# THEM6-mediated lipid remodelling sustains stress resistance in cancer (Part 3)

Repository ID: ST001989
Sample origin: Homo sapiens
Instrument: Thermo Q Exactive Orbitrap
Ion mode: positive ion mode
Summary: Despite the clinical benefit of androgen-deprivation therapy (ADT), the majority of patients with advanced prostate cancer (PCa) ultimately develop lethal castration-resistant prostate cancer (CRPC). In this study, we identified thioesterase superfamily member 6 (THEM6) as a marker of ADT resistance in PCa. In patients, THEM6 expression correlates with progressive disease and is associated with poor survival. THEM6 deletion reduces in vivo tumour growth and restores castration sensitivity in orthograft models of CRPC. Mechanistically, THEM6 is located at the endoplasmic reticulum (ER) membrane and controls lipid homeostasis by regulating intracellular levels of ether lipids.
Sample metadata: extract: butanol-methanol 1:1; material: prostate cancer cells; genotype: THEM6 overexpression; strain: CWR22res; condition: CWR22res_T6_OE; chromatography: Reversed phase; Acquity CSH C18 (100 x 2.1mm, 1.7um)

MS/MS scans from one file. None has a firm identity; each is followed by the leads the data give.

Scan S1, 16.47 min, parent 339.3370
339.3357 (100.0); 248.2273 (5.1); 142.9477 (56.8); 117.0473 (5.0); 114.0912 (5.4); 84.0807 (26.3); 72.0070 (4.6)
No annotation.

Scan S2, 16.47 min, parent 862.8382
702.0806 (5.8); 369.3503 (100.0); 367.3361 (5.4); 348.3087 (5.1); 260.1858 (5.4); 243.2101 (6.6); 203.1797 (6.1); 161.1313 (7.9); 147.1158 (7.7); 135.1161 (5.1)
No annotation.

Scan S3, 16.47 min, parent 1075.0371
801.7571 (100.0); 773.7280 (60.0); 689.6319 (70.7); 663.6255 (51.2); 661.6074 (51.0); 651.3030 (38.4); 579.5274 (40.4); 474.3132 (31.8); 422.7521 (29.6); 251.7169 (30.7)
The ion is C69H136NO6+.

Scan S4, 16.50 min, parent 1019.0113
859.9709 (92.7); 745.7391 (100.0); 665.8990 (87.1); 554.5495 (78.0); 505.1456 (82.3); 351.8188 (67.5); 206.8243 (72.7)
Ion formula probably C66H132NO5+.

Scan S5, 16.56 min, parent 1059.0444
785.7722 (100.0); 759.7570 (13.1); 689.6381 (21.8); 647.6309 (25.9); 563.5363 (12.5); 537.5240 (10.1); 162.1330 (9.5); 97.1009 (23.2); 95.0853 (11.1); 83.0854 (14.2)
No confident match or formula.

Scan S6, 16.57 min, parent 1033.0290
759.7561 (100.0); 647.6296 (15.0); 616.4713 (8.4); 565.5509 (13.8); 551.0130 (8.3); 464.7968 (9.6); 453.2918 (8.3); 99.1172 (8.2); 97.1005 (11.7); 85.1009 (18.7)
No confident match or formula.

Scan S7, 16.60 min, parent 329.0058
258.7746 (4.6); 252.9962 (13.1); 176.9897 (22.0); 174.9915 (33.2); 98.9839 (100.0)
Ion formula probably C9H19Cl3O4P+. The selected precursor is its M+2 isotope peak. Confidence 0.62.

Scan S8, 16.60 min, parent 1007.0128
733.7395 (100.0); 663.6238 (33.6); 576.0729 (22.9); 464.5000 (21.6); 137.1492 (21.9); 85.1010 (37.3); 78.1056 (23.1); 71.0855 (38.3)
Not annotated.

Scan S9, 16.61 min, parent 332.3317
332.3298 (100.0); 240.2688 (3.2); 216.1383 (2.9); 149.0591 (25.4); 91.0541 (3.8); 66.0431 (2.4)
The ion is C23H42N+.

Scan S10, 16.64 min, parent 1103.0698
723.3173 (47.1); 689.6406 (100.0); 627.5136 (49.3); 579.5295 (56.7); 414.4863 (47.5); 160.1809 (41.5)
Ion formula probably C71H140NO6+.

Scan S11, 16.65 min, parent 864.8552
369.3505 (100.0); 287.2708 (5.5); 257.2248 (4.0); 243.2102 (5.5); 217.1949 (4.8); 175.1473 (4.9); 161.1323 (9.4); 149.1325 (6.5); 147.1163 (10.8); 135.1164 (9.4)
Ion formula probably C59H110NO2+. Confidence 0.64.
Annotated peaks: 135.1164 = C10H15+; 147.1163 = C11H15+; 149.1325 = C11H17+; 161.1323 = C12H17+; 175.1473 = C13H19+; 217.1949 = C16H25+; 243.2102 = C18H27+; 257.2248 = C19H29+; 369.3505 = C27H45+

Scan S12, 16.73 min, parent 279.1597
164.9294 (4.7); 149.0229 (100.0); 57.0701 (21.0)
Tentatively Dibutyl phthalate, CCCCOC(=O)c1ccccc1C(=O)OCCCC or a related isomer (C16H22O4, [M+H]+). Confidence 0.55.
Annotated peaks: 57.0701 = C4H9+; 149.0229 = C8H5O3+
Possible structures for C16H22O4 [M+H]+ (probability): Dibutyl phthalate, CCCCOC(=O)c1ccccc1C(=O)OCCCC (0.55); Diisobutyl phthalate, CC(C)COC(=O)c1ccccc1C(=O)OCC(C)C (0.11); not listed (0.34)

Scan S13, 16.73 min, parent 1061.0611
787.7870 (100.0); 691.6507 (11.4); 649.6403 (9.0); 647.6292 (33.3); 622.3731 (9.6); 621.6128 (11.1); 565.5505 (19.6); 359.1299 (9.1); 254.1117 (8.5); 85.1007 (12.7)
Unassigned.

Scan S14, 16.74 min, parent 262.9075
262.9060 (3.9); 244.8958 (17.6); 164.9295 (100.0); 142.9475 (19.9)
Likely inorganic or metal-containing ion. Confidence 0.80.

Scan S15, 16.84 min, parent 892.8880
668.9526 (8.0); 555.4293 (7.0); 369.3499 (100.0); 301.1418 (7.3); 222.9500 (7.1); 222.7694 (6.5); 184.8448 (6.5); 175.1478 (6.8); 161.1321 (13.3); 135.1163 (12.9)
Unknown.

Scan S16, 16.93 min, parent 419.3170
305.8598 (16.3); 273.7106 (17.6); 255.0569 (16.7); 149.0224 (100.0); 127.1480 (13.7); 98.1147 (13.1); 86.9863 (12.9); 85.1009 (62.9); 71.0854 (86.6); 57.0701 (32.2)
Formula candidates: C26H43O4+ 0.33.

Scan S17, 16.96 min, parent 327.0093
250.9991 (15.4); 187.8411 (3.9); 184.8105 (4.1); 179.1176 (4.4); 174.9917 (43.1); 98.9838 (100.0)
Ion formula probably C9H19Cl3O4P+. Confidence 0.80.
Possible structures for C9H18Cl3O4P [M+H]+ (probability): Tris(2-chloropropyl) phosphate, CC(Cl)COP(=O)(OCC(C)Cl)OCC(C)Cl (0.39); Tris(1-chloro-2-propyl)phosphate, CC(CCl)OP(=O)(OC(C)CCl)OC(C)CCl (0.17); bis(1-chloropropan-2-yl) 2-chloropropyl phosphate, CC(Cl)COP(=O)(OC(C)CCl)OC(C)CCl (0.06); 1-chloropropan-2-yl bis(2-chloropropyl) phosphate, CC(Cl)COP(=O)(OCC(C)Cl)OC(C)CCl (0.04); Tris(3-chloropropyl) phosphate, O=P(OCCCCl)(OCCCCl)OCCCCl (0.04); not listed (0.30)

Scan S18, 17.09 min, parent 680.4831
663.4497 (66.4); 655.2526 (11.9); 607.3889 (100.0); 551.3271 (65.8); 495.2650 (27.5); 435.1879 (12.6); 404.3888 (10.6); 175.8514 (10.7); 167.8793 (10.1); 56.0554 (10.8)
[M+NH4]+ of C42H63O4P, probably Tris(2,4-di-tert-butylphenyl)phosphate, CC(C)(C)c1ccc(OP(=O)(Oc2ccc(C(C)(C)C)cc2C(C)(C)C)Oc2ccc(C(C)(C)C)cc2C(C)(C)C)c(C(C)(C)C)c1. Confidence 0.70.
Annotated peaks: 404.3888 = C27H50NO+; 495.2650 = C30H40O4P+; 551.3271 = C34H48O4P+; 607.3889 = C38H56O4P+ (C4H11N lost); 663.4497 = C42H64O4P+ (NH3 lost)
Possible structures for C42H63O4P [M+NH4]+ (probability): Tris(2,4-di-tert-butylphenyl)phosphate, CC(C)(C)c1ccc(OP(=O)(Oc2ccc(C(C)(C)C)cc2C(C)(C)C)Oc2ccc(C(C)(C)C)cc2C(C)(C)C)c(C(C)(C)C)c1 (0.70); tris(3,5-ditert-butylphenyl) phosphate, CC(C)(C)c1cc(OP(=O)(Oc2cc(C(C)(C)C)cc(C(C)(C)C)c2)Oc2cc(C(C)(C)C)cc(C(C)(C)C)c2)cc(C(C)(C)C)c1 (0.04); not listed (0.26)

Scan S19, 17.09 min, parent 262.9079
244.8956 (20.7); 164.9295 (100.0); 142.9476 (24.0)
Likely inorganic or metal-containing ion. Confidence 0.80.

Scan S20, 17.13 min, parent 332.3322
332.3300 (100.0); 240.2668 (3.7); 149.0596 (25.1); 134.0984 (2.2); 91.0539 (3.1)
The ion is C23H42N+.

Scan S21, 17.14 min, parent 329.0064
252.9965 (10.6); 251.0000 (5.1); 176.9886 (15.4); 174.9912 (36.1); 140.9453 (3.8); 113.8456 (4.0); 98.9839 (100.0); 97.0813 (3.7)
Formula candidates: C9H12N2NaO6P2+ 0.09.

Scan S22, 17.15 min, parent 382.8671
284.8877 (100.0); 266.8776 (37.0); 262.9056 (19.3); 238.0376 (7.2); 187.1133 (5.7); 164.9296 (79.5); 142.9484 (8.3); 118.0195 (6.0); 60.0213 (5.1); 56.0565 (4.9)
Likely inorganic or metal-containing ion. Confidence 0.80.

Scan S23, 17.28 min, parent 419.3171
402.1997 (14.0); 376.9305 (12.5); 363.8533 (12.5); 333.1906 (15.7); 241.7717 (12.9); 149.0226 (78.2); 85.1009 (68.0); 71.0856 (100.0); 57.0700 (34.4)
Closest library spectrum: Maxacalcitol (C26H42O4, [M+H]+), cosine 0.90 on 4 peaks; too weak to name it. Formula candidates: C26H43O4+ 0.33.

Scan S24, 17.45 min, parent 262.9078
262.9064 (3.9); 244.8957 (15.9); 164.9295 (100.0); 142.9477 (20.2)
Likely inorganic or metal-containing ion. Confidence 0.80.

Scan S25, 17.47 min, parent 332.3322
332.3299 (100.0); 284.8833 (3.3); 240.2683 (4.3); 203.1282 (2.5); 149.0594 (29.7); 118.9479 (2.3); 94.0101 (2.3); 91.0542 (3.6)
The ion is C23H42N+.

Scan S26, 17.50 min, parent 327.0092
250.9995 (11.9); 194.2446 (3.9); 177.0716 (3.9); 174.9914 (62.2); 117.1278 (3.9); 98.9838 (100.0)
Ion formula probably C9H19Cl3O4P+. Confidence 0.80.
Possible structures for C9H18Cl3O4P [M+H]+ (probability): Tris(2-chloropropyl) phosphate, CC(Cl)COP(=O)(OCC(C)Cl)OCC(C)Cl (0.39); Tris(1-chloro-2-propyl)phosphate, CC(CCl)OP(=O)(OC(C)CCl)OC(C)CCl (0.17); bis(1-chloropropan-2-yl) 2-chloropropyl phosphate, CC(Cl)COP(=O)(OC(C)CCl)OC(C)CCl (0.06); 1-chloropropan-2-yl bis(2-chloropropyl) phosphate, CC(Cl)COP(=O)(OCC(C)Cl)OC(C)CCl (0.04); Tris(3-chloropropyl) phosphate, O=P(OCCCCl)(OCCCCl)OCCCCl (0.04); not listed (0.30)

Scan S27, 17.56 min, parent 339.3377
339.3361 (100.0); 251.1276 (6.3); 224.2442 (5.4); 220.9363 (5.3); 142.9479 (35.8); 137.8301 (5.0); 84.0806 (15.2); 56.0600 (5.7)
Ion formula probably C21H43N2O+. A better scan would help confirm this.

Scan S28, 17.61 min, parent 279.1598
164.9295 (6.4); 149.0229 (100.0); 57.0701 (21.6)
Tentatively Dibutyl phthalate, CCCCOC(=O)c1ccccc1C(=O)OCCCC or a related isomer (C16H22O4, [M+H]+). Likely class: Benzene and substituted derivatives. Confidence 0.52.
Annotated peaks: 57.0701 = C4H9+; 149.0229 = C8H5O3+
Possible structures for C16H22O4 [M+H]+ (probability): Dibutyl phthalate, CCCCOC(=O)c1ccccc1C(=O)OCCCC (0.52); Diisobutyl phthalate, CC(C)COC(=O)c1ccccc1C(=O)OCC(C)C (0.15); not listed (0.33)

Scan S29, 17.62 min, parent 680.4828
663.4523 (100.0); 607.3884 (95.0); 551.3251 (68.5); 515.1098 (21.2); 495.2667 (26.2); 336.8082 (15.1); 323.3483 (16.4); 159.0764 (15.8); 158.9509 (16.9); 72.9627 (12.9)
[M+NH4]+ of C42H63O4P, probably Tris(2,4-di-tert-butylphenyl)phosphate, CC(C)(C)c1ccc(OP(=O)(Oc2ccc(C(C)(C)C)cc2C(C)(C)C)Oc2ccc(C(C)(C)C)cc2C(C)(C)C)c(C(C)(C)C)c1. Likely class: Organic phosphoric acids and derivatives. Confidence 0.70.
Annotated peaks: 495.2667 = C30H40O4P+; 551.3251 = C34H48O4P+; 607.3884 = C38H56O4P+ (C4H11N lost); 663.4523 = C42H64O4P+ (NH3 lost)
Possible structures for C42H63O4P [M+NH4]+ (probability): Tris(2,4-di-tert-butylphenyl)phosphate, CC(C)(C)c1ccc(OP(=O)(Oc2ccc(C(C)(C)C)cc2C(C)(C)C)Oc2ccc(C(C)(C)C)cc2C(C)(C)C)c(C(C)(C)C)c1 (0.70); tris(3,5-ditert-butylphenyl) phosphate, CC(C)(C)c1cc(OP(=O)(Oc2cc(C(C)(C)C)cc(C(C)(C)C)c2)Oc2cc(C(C)(C)C)cc(C(C)(C)C)c2)cc(C(C)(C)C)c1 (0.04); not listed (0.26)

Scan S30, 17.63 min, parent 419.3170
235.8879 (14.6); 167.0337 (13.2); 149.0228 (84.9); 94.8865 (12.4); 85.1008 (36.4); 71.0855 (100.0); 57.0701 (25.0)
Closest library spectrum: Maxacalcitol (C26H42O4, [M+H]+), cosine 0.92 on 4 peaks; too weak to name it. Formula candidates: C26H43O4+ 0.42.
